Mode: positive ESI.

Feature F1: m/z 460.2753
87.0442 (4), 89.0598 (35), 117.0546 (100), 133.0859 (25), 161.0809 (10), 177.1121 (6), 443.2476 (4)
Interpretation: [M+NH4]+ of C19H38O11, probably COC(=O)COCCOCCOCCOCCOCCOCCOCCOCCO. Class: Carboxylic acids and derivatives. Confidence 0.74. Observed at 278 s.
Fragment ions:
  177.1121 = C8H17O4+ (piece *CCOCCOCCOCCO)
  161.0809 = C7H13O4+
  133.0859 = C6H13O3+ (piece *CCOCCOCCO)
  117.0546 = C5H9O3+
  89.0598 = C4H9O2+ (piece *CCOCCO)
Candidates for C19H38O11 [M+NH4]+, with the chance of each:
  COC(=O)COCCOCCOCCOCCOCCOCCOCCOCCO, p=74%
  O=C(O)CCOCCOCCOCCOCCOCCOCCOCCOCCO, p=5%
  not listed, p=21%

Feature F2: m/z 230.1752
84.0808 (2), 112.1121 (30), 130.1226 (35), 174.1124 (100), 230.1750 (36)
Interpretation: [M+H]+ of C12H23NO3, probably Icaridin, CCC(C)OC(=O)N1CCCCC1CCO. Class: Piperidines. Confidence 0.81. Observed at 283 s.
Fragment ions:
  230.1750 = precursor
  174.1124 = C8H16NO3+ (piece *OC(=O)N1CCCCC1CCO)
  130.1226 = C7H16NO+ (piece *N1CCCCC1CCO)
  112.1121 = C7H14N+
Candidates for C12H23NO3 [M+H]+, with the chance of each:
  Icaridin, CCC(C)OC(=O)N1CCCCC1CCO, p=81%
  not listed, p=19%

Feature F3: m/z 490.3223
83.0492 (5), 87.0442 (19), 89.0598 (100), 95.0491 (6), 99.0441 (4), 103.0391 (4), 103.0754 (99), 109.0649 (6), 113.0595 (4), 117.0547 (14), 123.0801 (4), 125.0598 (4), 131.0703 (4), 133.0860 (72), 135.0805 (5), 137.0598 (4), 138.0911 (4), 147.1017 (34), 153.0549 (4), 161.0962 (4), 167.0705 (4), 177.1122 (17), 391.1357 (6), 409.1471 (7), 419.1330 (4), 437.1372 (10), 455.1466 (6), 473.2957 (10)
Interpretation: [M+NH4]+ of C21H44O11, probably COCCOCCOCCOCCOCCOCCOCCOCCOCCOCCO. Class: Organooxygen compounds. Confidence 0.72. Observed at 284 s.
Fragment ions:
  473.2957 = C21H45O11+
  177.1122 = C8H17O4+
  167.0705 = C9H11O3+
  161.0962 = C11H13O+
  153.0549 = C8H9O3+
  147.1017 = C7H15O3+ (piece *CCOCCOCCOC)
  137.0598 = C8H9O2+
  135.0805 = C9H11O+
  133.0860 = C6H13O3+
  131.0703 = C6H11O3+
  125.0598 = C7H9O2+
  123.0801 = C8H11O+
  117.0547 = C5H9O3+
  113.0595 = C6H9O2+
  109.0649 = C7H9O+
  103.0754 = C5H11O2+ (piece *CCOCCOC)
  103.0391 = C4H7O3+
  99.0441 = C5H7O2+
  95.0491 = C6H7O+
  89.0598 = C4H9O2+
  87.0442 = C4H7O2+
  83.0492 = C5H7O+
Candidates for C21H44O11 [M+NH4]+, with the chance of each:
  COCCOCCOCCOCCOCCOCCOCCOCCOCCOCCO, p=72%
  not listed, p=28%

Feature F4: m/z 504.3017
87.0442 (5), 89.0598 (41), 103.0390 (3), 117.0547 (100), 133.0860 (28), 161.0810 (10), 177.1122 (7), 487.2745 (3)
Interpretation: [M+NH4]+ of C21H42O12, probably COC(=O)COCCOCCOCCOCCOCCOCCOCCOCCOCCO. Class: Carboxylic acids and derivatives. Confidence 0.79. Observed at 284 s.
Fragment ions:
  177.1122 = C8H17O4+ (piece *CCOCCOCCOCCO)
  161.0810 = C7H13O4+
  133.0860 = C6H13O3+ (piece *CCOCCOCCO)
  117.0547 = C5H9O3+
  89.0598 = C4H9O2+ (piece *CCOCCO)
  87.0442 = C4H7O2+
Candidates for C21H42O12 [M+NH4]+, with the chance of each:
  COC(=O)COCCOCCOCCOCCOCCOCCOCCOCCOCCO, p=79%
  not listed, p=21%

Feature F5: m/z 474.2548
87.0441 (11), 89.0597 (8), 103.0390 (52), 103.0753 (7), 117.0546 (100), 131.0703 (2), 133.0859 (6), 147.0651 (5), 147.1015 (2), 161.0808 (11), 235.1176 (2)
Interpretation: [M+NH4]+ of C19H36O12, probably COC(=O)COCCOCCOCCOCCOCCOCCOCCOCC(=O)O. Class: Carboxylic acids and derivatives. Confidence 0.72. Observed at 285 s.
Fragment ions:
  161.0808 = C7H13O4+ (piece *CCOCCOCC(=O)OC)
  147.0651 = C6H11O4+
  133.0859 = C6H13O3+
  117.0546 = C5H9O3+ (piece *CCOCC(=O)OC)
  103.0753 = C5H11O2+
  103.0390 = C4H7O3+
  89.0597 = C4H9O2+
  87.0441 = C4H7O2+
Candidates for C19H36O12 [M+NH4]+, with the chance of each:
  COC(=O)COCCOCCOCCOCCOCCOCCOCCOCC(=O)O, p=72%
  not listed, p=28%

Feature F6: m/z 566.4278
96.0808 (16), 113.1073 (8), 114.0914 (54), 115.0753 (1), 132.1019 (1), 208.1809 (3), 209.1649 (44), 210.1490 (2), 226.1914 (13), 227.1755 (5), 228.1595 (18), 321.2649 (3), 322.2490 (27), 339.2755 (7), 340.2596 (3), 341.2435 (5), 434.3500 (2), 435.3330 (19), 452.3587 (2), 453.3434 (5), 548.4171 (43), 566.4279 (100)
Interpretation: [M+H]+ of C30H55N5O5; best candidate, uncertain: O=C1CCCCCNC(=O)CCCCCNC(=O)CCCCCNC(=O)CCCCCNC(=O)CCCCCN1. Confidence 0.58. Observed at 289 s.
Fragment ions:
  566.4279 = precursor
  548.4171 = C30H54N5O4+
  453.3434 = C24H45N4O4+
  435.3330 = C24H43N4O3+
  341.2435 = C18H33N2O4+
  340.2596 = C18H34N3O3+
  339.2755 = C18H35N4O2+
  322.2490 = C18H32N3O2+
  321.2649 = C18H33N4O+
  228.1595 = C12H22NO3+
  227.1755 = C12H23N2O2+
  226.1914 = C12H24N3O+
  209.1649 = C12H21N2O+
  208.1809 = C12H22N3+
  114.0914 = C6H12NO+
  113.1073 = C6H13N2+
  96.0808 = C6H10N+
Candidates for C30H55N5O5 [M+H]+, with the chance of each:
  O=C1CCCCCNC(=O)CCCCCNC(=O)CCCCCNC(=O)CCCCCNC(=O)CCCCCN1, p=58%
  not listed, p=42%

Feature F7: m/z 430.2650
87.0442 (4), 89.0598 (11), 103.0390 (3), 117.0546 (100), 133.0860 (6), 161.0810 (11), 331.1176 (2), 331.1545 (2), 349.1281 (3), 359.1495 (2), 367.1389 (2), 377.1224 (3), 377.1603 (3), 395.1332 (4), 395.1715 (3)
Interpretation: [M+NH4]+ of C18H36O10; a weak lead is COCCOCCOCCOCCOCCOCCOCCOCC(=O)OC or something close to it. Class: Carboxylic acids and derivatives. Confidence 0.52. Observed at 292 s.
Fragment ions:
  161.0810 = C7H13O4+
  133.0860 = C6H13O3+
  117.0546 = C5H9O3+
  89.0598 = C4H9O2+
Candidates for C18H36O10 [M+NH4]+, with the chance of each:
  COCCOCCOCCOCCOCCOCCOCCOCC(=O)OC, p=38%
  COCCOCCOCCOCCOCCOCCOCCOCCC(=O)O, p=12%
  COC(=O)CCOCCOCCOCCOCCOCCOCCOCCO, p=7%
  not listed, p=43%

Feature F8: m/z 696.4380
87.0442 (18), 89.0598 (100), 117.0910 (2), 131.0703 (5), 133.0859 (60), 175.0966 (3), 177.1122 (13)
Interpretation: [M+NH4]+ of C30H62O16, probably HO-PEG15-OH, OCCOCCOCCOCCOCCOCCOCCOCCOCCOCCOCCOCCOCCOCCOCCO. Class: Organooxygen compounds. Confidence 0.89. Observed at 292 s.
Fragment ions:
  177.1122 = C8H17O4+ (piece *CCOCCOCCOCCO)
  133.0859 = C6H13O3+ (piece *CCOCCOCCO)
  131.0703 = C6H11O3+
  89.0598 = C4H9O2+ (piece *CCOCCO)
  87.0442 = C4H7O2+
Candidates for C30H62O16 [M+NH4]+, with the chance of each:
  HO-PEG15-OH, OCCOCCOCCOCCOCCOCCOCCOCCOCCOCCOCCOCCOCCOCCOCCO, p=89%
  not listed, p=11%

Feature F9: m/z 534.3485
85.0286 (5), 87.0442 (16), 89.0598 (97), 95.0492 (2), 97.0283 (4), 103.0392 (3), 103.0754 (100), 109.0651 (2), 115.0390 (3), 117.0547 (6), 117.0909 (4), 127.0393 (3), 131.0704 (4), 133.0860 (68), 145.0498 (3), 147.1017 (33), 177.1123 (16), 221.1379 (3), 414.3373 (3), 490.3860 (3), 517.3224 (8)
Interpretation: [M+NH4]+ of C23H48O12, probably COCCOCCOCCOCCOCCOCCOCCOCCOCCOCCOCCO. Class: Organooxygen compounds. Confidence 0.76. Observed at 293 s.
Fragment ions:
  517.3224 = C23H49O12+
  177.1123 = C8H17O4+
  147.1017 = C7H15O3+ (piece *CCOCCOCCOC)
  133.0860 = C6H13O3+
  117.0909 = C6H13O2+
  117.0547 = C5H9O3+
  103.0754 = C5H11O2+ (piece *CCOCCOC)
  97.0283 = C5H5O2+
  89.0598 = C4H9O2+
  87.0442 = C4H7O2+
  85.0286 = C4H5O2+
Candidates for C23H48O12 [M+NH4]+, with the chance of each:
  COCCOCCOCCOCCOCCOCCOCCOCCOCCOCCOCCO, p=76%
  not listed, p=24%

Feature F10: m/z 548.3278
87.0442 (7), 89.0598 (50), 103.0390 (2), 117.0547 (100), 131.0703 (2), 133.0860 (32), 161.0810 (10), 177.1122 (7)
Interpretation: [M+NH4]+ of C23H46O13, probably COC(=O)COCCOCCOCCOCCOCCOCCOCCOCCOCCOCCO. Class: Carboxylic acids and derivatives. Confidence 0.73. Observed at 296 s.
Fragment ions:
  177.1122 = C8H17O4+ (piece *CCOCCOCCOCCO)
  161.0810 = C7H13O4+
  133.0860 = C6H13O3+ (piece *CCOCCOCCO)
  117.0547 = C5H9O3+
  89.0598 = C4H9O2+ (piece *CCOCCO)
  87.0442 = C4H7O2+
Candidates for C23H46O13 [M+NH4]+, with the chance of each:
  COC(=O)COCCOCCOCCOCCOCCOCCOCCOCCOCCOCCO, p=73%
  O=C(O)CCOCCOCCOCCOCCOCCOCCOCCOCCOCCOCCO, p=4%
  not listed, p=23%

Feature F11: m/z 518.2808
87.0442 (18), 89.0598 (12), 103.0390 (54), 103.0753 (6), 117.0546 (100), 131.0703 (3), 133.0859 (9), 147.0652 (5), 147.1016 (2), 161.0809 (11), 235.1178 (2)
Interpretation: [M+NH4]+ of C21H40O13; best candidate, uncertain: COC(=O)COCCOCCOCCOCCOCCOCCOCCOCCOCC(=O)O. Class: Carboxylic acids and derivatives. Confidence 0.67. Observed at 298 s.
Fragment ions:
  161.0809 = C7H13O4+
  147.0652 = C6H11O4+
  133.0859 = C6H13O3+
  117.0546 = C5H9O3+
  103.0753 = C5H11O2+
  103.0390 = C4H7O3+
  89.0598 = C4H9O2+
  87.0442 = C4H7O2+
Candidates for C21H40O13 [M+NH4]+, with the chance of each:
  COC(=O)COCCOCCOCCOCCOCCOCCOCCOCCOCC(=O)O, p=67%
  not listed, p=33%

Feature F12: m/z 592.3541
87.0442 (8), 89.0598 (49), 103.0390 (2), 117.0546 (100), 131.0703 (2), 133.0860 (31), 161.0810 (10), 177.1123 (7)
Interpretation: [M+NH4]+ of C25H50O14, probably COC(=O)COCCOCCOCCOCCOCCOCCOCCOCCOCCOCCOCCO. Class: Carboxylic acids and derivatives. Confidence 0.74. Observed at 306 s.
Fragment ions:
  177.1123 = C8H17O4+ (piece *CCOCCOCCOCCO)
  161.0810 = C7H13O4+
  133.0860 = C6H13O3+ (piece *CCOCCOCCO)
  117.0546 = C5H9O3+
  89.0598 = C4H9O2+ (piece *CCOCCO)
  87.0442 = C4H7O2+
Candidates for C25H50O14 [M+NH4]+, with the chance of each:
  COC(=O)COCCOCCOCCOCCOCCOCCOCCOCCOCCOCCOCCO, p=74%
  not listed, p=26%

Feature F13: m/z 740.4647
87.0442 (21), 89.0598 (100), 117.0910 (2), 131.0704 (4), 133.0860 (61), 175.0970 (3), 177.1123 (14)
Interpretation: [M+NH4]+ of C32H66O17, probably HO-PEG16-OH, OCCOCCOCCOCCOCCOCCOCCOCCOCCOCCOCCOCCOCCOCCOCCOCCO. Class: Organooxygen compounds. Confidence 0.84. Observed at 306 s.
Fragment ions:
  177.1123 = C8H17O4+ (piece *CCOCCOCCOCCO)
  133.0860 = C6H13O3+ (piece *CCOCCOCCO)
  131.0704 = C6H11O3+
  89.0598 = C4H9O2+ (piece *CCOCCO)
  87.0442 = C4H7O2+
Candidates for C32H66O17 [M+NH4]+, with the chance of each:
  HO-PEG16-OH, OCCOCCOCCOCCOCCOCCOCCOCCOCCOCCOCCOCCOCCOCCOCCOCCO, p=84%
  not listed, p=16%

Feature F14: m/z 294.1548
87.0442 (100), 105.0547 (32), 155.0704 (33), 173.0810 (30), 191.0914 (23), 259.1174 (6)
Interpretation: [M+NH4]+ of C12H20O7; best candidate, uncertain: 3R-[3R-(3R-Hydroxybutyryloxy)-butyryloxy)buteric acid, CC(O)CC(=O)OC(C)CC(=O)OC(C)CC(=O)O. Class: Carboxylic acids and derivatives. Confidence 0.70. Observed at 307 s.
Fragment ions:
  259.1174 = C12H19O6+
  191.0914 = C8H15O5+
  173.0810 = C8H13O4+
  155.0704 = C8H11O3+
  105.0547 = C4H9O3+
  87.0442 = C4H7O2+
Candidates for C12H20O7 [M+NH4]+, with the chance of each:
  3R-[3R-(3R-Hydroxybutyryloxy)-butyryloxy)buteric acid, CC(O)CC(=O)OC(C)CC(=O)OC(C)CC(=O)O, p=70%
  not listed, p=30%

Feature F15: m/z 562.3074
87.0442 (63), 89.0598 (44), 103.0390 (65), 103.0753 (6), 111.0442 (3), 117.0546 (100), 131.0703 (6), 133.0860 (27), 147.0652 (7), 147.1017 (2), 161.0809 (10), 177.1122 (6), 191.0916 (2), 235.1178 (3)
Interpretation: [M+NH4]+ of C23H44O14; best candidate, uncertain: COC(=O)COCCOCCOCCOCCOCCOCCOCCOCCOCCOCC(=O)O. Class: Carboxylic acids and derivatives. Confidence 0.61. Observed at 309 s.
Fragment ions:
  177.1122 = C8H17O4+
  161.0809 = C7H13O4+
  147.0652 = C6H11O4+
  133.0860 = C6H13O3+
  131.0703 = C6H11O3+
  117.0546 = C5H9O3+
  103.0753 = C5H11O2+
  103.0390 = C4H7O3+
  89.0598 = C4H9O2+
  87.0442 = C4H7O2+
Candidates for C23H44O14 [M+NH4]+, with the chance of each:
  COC(=O)COCCOCCOCCOCCOCCOCCOCCOCCOCCOCC(=O)O, p=61%
  not listed, p=39%

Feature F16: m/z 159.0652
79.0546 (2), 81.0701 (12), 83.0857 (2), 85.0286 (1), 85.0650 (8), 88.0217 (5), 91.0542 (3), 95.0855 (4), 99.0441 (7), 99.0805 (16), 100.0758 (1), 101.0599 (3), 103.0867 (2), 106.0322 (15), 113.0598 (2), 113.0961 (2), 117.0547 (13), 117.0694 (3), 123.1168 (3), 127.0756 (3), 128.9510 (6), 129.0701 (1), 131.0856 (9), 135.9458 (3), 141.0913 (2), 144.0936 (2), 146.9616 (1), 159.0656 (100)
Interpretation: Ion C7H11O4+, likely [M+H]+ of C7H10O4; structure open. Confidence 0.88. Observed at 311 s.
Fragment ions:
  159.0656 = precursor
  117.0547 = C5H9O3+
  113.0598 = C6H9O2+
  101.0599 = C5H9O2+
  99.0441 = C5H7O2+
  85.0650 = C5H9O+
  85.0286 = C4H5O2+
  81.0701 = C6H9+
  79.0546 = C6H7+

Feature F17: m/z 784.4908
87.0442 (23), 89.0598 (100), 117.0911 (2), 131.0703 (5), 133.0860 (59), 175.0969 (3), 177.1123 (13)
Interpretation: [M+NH4]+ of C34H70O18, probably HO-PEG17-OH, OCCOCCOCCOCCOCCOCCOCCOCCOCCOCCOCCOCCOCCOCCOCCOCCOCCO. Class: Organooxygen compounds. Confidence 0.87. Observed at 312 s.
Fragment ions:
  177.1123 = C8H17O4+ (piece *CCOCCOCCOCCO)
  133.0860 = C6H13O3+ (piece *CCOCCOCCO)
  131.0703 = C6H11O3+
  89.0598 = C4H9O2+ (piece *CCOCCO)
  87.0442 = C4H7O2+
Candidates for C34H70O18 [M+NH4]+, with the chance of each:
  HO-PEG17-OH, OCCOCCOCCOCCOCCOCCOCCOCCOCCOCCOCCOCCOCCOCCOCCOCCOCCO, p=87%
  not listed, p=13%

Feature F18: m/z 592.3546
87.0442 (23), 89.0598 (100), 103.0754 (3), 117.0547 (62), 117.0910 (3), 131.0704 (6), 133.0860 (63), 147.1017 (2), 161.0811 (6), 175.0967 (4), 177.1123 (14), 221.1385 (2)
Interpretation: [M+NH4]+ of C25H50O14, probably COC(=O)COCCOCCOCCOCCOCCOCCOCCOCCOCCOCCOCCO. Class: Carboxylic acids and derivatives. Confidence 0.73. Observed at 312 s.
Fragment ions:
  177.1123 = C8H17O4+ (piece *CCOCCOCCOCCO)
  161.0811 = C7H13O4+
  133.0860 = C6H13O3+ (piece *CCOCCOCCO)
  131.0704 = C6H11O3+
  117.0547 = C5H9O3+
  89.0598 = C4H9O2+ (piece *CCOCCO)
  87.0442 = C4H7O2+
Candidates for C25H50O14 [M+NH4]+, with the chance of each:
  COC(=O)COCCOCCOCCOCCOCCOCCOCCOCCOCCOCCOCCO, p=73%
  not listed, p=27%

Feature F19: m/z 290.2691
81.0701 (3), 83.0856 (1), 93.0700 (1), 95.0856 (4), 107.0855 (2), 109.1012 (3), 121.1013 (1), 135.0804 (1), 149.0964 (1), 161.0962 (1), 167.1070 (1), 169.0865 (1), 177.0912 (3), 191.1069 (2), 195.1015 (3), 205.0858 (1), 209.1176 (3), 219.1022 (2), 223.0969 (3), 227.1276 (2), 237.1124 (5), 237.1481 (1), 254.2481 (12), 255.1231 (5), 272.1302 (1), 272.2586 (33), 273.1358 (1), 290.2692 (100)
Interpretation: Ion C16H36NO3+, likely [M+H]+ of C16H35NO3; structure open. Confidence 0.77. Observed at 313 s.
Fragment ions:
  290.2692 = precursor
  272.2586 = C16H34NO2+
  254.2481 = C16H32NO+
  121.1013 = C9H13+
  109.1012 = C8H13+
  107.0855 = C8H11+
  95.0856 = C7H11+
  93.0700 = C7H9+
  83.0856 = C6H11+
  81.0701 = C6H9+

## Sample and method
Source given for the study: environmental samples
Acquired on: Q Exactive
Study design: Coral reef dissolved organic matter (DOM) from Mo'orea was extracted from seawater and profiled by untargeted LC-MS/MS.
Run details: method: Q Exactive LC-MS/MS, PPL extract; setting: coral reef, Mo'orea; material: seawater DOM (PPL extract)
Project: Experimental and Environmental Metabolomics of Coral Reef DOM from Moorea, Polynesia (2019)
